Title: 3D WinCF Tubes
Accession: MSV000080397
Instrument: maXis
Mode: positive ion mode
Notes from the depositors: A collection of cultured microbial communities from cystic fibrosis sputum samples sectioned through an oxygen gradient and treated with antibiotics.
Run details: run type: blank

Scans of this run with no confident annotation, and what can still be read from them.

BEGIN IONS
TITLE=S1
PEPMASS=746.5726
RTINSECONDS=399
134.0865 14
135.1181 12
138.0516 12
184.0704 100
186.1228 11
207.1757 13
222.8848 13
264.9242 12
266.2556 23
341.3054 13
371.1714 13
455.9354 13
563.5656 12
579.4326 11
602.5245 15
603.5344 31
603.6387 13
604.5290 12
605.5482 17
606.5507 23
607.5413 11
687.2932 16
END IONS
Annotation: Best ion formula, uncertain: C41H81NO8P+.

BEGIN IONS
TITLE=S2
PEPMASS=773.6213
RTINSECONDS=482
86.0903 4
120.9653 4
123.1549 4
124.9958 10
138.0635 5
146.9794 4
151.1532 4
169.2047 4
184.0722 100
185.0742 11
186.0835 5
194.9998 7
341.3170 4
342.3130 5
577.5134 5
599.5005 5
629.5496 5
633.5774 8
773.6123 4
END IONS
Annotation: Best ion formula, uncertain: C44H87NO7P+. What was isolated is the M+1 isotope of that ion. (p = 0.60)

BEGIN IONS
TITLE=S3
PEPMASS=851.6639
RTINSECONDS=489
117.9538 17
144.0623 13 C4H11NNaO3+
175.0384 16
183.9570 17
184.0716 100
184.1269 16
185.0758 15
239.2398 16
277.1700 15
367.1348 14
537.3663 13
551.5407 14
575.5008 57
578.5295 13
589.4913 13
662.6094 27
756.5598 14
763.4738 13
782.5667 16
796.5269 14
796.6335 15
811.6049 18
END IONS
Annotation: Best ion formula, uncertain: C47H93N2NaO7P+. This ion alone may not settle the call. (p = 0.67)

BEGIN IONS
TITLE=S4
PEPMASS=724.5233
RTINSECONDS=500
86.0950 7 C5H12N+
111.1107 6
144.0563 8
146.9809 10
184.0717 100
185.0750 10
185.1318 7 C14H17+
186.0739 7
204.0922 7
237.2139 6
313.2794 6
361.2709 23 C23H37O3+
362.2739 10
364.2687 8
486.2853 6
542.4875 18
544.5031 11
583.4992 7
666.4867 12 C38H69NO6P+ loss of C3H6O
668.5088 8
720.5796 7
721.5581 8
END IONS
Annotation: Best ion formula, uncertain: C41H75NO7P+. (p = 0.57)

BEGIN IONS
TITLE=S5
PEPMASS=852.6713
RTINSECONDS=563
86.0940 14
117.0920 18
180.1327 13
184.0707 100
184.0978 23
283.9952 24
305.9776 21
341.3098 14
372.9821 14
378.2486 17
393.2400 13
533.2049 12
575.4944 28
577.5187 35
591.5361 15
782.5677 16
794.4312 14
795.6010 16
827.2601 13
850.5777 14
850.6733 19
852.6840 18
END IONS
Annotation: Fragments with one fitting formula: 117.0920 C6H13O2+.

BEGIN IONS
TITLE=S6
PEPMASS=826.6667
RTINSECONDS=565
56.0334 4
86.0915 5
124.9984 5 C2H6O4P+
146.9807 5
184.0719 100
185.0738 11
253.2705 6
264.2675 19 C18H34N+
282.2718 6
306.9852 6
367.3787 4
551.4859 6
630.6212 9
639.7078 4
641.4980 4
648.6213 5
649.6547 5
689.6232 5
810.6790 5
824.5723 7
END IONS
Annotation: Probably PC O-40:3, C48H92NO7P, as [M+H]+. (p = 0.74)
